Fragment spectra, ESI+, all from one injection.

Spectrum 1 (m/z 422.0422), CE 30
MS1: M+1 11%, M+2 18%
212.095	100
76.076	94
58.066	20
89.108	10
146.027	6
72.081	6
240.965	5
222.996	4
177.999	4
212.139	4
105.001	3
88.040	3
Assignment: By mass alone: 89.108 C4H13N2+, 76.076 C3H10NO+, 72.081 C4H10N+, 58.066 C3H8N+. Formula candidates: C12H16N5O8S2+, score 0.25. RT 740 s.

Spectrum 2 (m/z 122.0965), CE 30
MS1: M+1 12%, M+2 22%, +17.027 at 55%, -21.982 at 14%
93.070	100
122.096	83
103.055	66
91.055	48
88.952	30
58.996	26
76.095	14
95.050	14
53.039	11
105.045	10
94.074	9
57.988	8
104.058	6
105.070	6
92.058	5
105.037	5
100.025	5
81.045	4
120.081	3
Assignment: Tentative composition C8H12N+. RT 729 s.

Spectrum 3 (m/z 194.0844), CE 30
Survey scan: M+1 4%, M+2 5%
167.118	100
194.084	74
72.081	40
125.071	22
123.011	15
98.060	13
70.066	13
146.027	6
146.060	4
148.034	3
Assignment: Tentative composition C7H16NO3S+. RT 729 s.

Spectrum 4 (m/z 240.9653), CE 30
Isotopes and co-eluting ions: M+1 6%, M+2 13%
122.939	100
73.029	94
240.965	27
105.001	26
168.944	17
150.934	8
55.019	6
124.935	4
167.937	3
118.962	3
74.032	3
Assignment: By mass alone: 73.029 C3H5O2+, 55.019 C3H3O+. Formula candidates: C5H7O7P2+, score 0.32. RT 731 s.

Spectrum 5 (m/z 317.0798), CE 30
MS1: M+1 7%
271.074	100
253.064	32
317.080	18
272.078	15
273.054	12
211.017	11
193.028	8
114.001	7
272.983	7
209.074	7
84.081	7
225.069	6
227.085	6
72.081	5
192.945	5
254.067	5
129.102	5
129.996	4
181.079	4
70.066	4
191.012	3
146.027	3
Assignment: Ion C12H17N2O6S+, likely [M+H]+ of C12H16N2O6S; structure open. RT 739 s.
Peak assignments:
72.081 = C4H10N+
84.081 = C5H10N+
114.001 = C4H4NOS+
129.102 = C6H13N2O+
129.996 = C4H4NO2S+
193.028 = C5H9N2O4S+
209.074 = C10H13N2OS+
211.017 = C8H7N2O3S+
225.069 = C10H13N2O2S+ (loss of C2H4O4)
227.085 = C10H15N2O2S+ (loss of C2H2O4)
253.064 = C11H13N2O3S+ (loss of CH2O2 + H2O)
271.074 = C11H15N2O4S+ (loss of CH2O2)
273.054 = C10H13N2O5S+ (loss of C2H4O)
317.080 = C12H17N2O6S+ (precursor)

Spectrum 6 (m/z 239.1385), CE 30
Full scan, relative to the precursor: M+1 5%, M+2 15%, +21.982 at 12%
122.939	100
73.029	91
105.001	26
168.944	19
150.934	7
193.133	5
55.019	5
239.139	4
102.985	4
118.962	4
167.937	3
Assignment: Tentative composition C12H19N2O3+. This scan alone may not settle the call. Much of the strong signal is not assigned to this ion. RT 731 s.

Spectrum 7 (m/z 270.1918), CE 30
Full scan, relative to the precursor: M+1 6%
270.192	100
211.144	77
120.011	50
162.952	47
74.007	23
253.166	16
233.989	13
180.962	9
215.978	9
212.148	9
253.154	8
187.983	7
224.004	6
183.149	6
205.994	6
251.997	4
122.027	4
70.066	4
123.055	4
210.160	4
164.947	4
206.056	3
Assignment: Tentative composition C12H24N5O2+. This scan alone may not settle the call. RT 732 s.

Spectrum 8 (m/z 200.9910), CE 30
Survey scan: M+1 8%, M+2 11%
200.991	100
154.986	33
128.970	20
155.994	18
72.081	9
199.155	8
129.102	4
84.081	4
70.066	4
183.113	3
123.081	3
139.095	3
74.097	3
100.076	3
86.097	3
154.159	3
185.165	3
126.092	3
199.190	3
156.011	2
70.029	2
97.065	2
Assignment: Neutral losses: CH2O2 to 154.986. RT 730 s.

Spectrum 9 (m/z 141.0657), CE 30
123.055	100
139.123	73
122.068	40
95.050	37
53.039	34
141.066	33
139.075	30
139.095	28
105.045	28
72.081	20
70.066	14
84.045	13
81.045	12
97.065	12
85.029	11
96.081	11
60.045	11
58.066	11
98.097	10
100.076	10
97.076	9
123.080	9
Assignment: Ion C6H9N2O2+, likely [M+H]+ of C6H8N2O2; structure open. The spectrum may be mixed. RT 743 s.

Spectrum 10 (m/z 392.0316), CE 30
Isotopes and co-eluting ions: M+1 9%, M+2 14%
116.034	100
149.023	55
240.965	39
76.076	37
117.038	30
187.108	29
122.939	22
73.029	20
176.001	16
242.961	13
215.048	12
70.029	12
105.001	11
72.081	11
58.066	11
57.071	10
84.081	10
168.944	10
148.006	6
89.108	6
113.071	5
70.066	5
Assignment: By mass alone: 116.034 C4H6NO3+, 113.071 C5H9N2O+, 89.108 C4H13N2+, 84.081 C5H10N+, 76.076 C3H10NO+, 73.029 C3H5O2+, 72.081 C4H10N+, 70.066 C4H8N+, 70.029 C3H4NO+, 58.066 C3H8N+, 57.071 C4H9+. Formula candidates: C11H14N5O7S2+, score 0.18. RT 741 s.

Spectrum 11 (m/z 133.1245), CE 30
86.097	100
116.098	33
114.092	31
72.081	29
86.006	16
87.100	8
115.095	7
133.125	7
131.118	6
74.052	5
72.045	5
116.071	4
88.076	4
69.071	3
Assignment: Ion C6H15N2O+, likely [M+H]+ of C6H14N2O; structure open. The selected precursor is its M+2 isotope peak. The spectrum may be mixed. RT 737 s.

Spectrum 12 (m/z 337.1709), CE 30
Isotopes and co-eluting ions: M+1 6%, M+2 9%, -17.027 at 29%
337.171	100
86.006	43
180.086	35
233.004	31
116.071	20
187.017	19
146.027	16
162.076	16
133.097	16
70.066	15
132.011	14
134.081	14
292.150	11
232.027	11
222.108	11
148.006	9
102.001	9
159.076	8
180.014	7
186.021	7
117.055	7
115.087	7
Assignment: Neutral losses: CH3NO to 292.150. By mass alone: 159.076 C6H11N2O3+, 134.081 C5H12NO3+, 133.097 C5H13N2O2+, 117.055 C5H9O3+, 116.071 C5H10NO2+, 115.087 C5H11N2O+, 70.066 C4H8N+. Often a marker: 70.066 (proline immonium); isomers are possible. RT 736 s.

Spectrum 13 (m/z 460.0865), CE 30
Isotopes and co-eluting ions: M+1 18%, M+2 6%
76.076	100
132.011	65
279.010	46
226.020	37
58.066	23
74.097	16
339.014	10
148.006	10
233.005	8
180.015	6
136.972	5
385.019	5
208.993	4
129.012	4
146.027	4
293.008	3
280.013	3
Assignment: By mass alone: 76.076 C3H10NO+, 74.097 C4H12N+, 58.066 C3H8N+. Formula candidates: C13H22N3O13S+, score 0.18. RT 743 s.

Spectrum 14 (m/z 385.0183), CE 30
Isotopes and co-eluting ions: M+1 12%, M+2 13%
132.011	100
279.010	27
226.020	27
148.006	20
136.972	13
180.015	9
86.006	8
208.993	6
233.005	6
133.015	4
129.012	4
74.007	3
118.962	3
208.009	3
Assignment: Tentative composition C11H17N2O7S3+. RT 738 s.
Peak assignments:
86.006 = C3H4NS+
132.011 = C4H6NO2S+
148.006 = C4H6NO3S+
208.993 = C6H9O4S2+
226.020 = C6H12NO4S2+
233.005 = C7H9N2O3S2+
279.010 = C8H11N2O5S2+

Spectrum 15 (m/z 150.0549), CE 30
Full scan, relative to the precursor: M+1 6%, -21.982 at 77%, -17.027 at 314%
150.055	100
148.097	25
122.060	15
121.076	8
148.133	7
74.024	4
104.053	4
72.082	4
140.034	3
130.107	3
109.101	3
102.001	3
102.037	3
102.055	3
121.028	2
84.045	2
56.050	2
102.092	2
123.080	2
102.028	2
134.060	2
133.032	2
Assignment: Tentative composition C8H8NO2+. RT 735 s.

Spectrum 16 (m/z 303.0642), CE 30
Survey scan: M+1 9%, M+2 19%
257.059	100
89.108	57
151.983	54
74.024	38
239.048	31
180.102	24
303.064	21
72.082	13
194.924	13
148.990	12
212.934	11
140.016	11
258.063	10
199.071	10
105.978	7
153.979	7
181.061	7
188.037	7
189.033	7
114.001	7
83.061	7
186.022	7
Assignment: Ion C11H15N2O6S+, likely [M+H]+ of C11H14N2O6S; structure open. This scan alone may not settle the call. RT 730 s.
Peak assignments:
72.082 = C4H10N+
74.024 = C2H4NO2+
83.061 = C4H7N2+
105.978 = CNO5+
114.001 = C4H4NOS+
140.016 = C6H6NOS+
148.990 = C4H5O4S+
180.102 = C10H14NO2+
181.061 = C8H9N2O3+
186.022 = C7H8NO3S+
188.037 = C7H10NO3S+
189.033 = C6H9N2O3S+
199.071 = C8H11N2O4+
239.048 = C10H11N2O3S+ (loss of CH2O2 + H2O)
257.059 = C10H13N2O4S+ (loss of CH2O2)
303.064 = C11H15N2O6S+ (precursor)

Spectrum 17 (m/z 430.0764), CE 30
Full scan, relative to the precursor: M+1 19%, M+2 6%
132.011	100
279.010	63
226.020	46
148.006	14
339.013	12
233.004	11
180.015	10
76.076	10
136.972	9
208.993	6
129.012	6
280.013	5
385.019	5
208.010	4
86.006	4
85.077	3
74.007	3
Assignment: Neutral losses: C3H9NO2 to 339.013. By mass alone: 76.076 C3H10NO+. Formula candidates: C12H20N3O12S+, score 0.10. RT 742 s.

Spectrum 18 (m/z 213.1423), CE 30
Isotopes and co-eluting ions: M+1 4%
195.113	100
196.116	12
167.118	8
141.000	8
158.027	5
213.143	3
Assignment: Composition C10H18N3O2+; not identified further. The selected precursor is its M+1 isotope peak. RT 733 s.

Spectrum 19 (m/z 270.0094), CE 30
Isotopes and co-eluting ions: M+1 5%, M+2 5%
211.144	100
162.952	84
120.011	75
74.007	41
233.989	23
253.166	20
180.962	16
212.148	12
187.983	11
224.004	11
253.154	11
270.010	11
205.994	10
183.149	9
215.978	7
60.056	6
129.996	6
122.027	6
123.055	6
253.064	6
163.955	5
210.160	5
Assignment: Neutral losses: 2 H2O to 233.989, CH2O2 to 224.004, CH2O2 + H2O to 205.994. RT 737 s.

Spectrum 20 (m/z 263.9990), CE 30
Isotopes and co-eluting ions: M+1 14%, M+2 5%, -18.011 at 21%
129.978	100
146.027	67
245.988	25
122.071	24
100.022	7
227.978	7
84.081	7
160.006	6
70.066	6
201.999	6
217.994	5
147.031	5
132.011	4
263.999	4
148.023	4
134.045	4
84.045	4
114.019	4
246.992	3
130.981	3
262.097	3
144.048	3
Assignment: Neutral losses: H2O to 245.988. Formula candidates: C8H10NO5S2+, score 0.72. The first would be C8H9NO5S2 as [M+H]+. Under C8H10NO5S2+: fragment formulas: 245.988 C8H8NO4S2+, 227.978 C8H6NO3S2+, 217.994 C7H8NO3S2+, 201.999 C7H8NO2S2+, 160.006 C5H6NO3S+, 146.027 C5H8NO2S+, 132.011 C4H6NO2S+, 100.022 C4H6NS+, 84.081 C5H10N+, 70.066 C4H8N+. RT 736 s.

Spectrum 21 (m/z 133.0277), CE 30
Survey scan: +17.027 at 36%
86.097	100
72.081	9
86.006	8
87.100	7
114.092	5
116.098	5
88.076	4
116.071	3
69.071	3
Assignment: Not annotated. RT 730 s.

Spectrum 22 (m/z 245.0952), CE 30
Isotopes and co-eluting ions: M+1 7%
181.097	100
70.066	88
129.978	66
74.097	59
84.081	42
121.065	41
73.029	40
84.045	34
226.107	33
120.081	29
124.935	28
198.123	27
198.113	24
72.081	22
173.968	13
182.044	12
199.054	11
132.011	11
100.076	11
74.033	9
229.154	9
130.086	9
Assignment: Tentative composition C10H17N2O3S+. The call may need more than this one scan. RT 738 s.
Peak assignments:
70.066 = C4H8N+
72.081 = C4H10N+
73.029 = C3H5O2+
74.097 = C4H12N+
84.045 = C4H6NO+
84.081 = C5H10N+
100.076 = C5H10NO+
120.081 = C8H10N+
121.065 = C8H9O+
130.086 = C6H12NO2+
132.011 = C4H6NO2S+
181.097 = C9H13N2O2+ (loss of CH4OS)
198.113 = C10H16NO3+ (loss of HNS)
199.054 = C8H11N2O2S+ (loss of C2H6O)
Possible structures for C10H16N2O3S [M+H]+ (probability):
CSCCC1NC(=O)C2CC(O)CN2C1=O: 0.31
CSCCC1N=C(O)C2CCC(O)N2C1=O (in silico): 0.05
something else: 0.64

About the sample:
Source: Mus musculus gut microbiota
MS platform: Thermo Q Exactive Orbitrap
Treatment: 13C-cellulose
Dose: 4 g/L
Time: 24 h
Method: HILIC positive mode
Material: culture medium of fecal microbiota
This injection: matrix: Media
Title: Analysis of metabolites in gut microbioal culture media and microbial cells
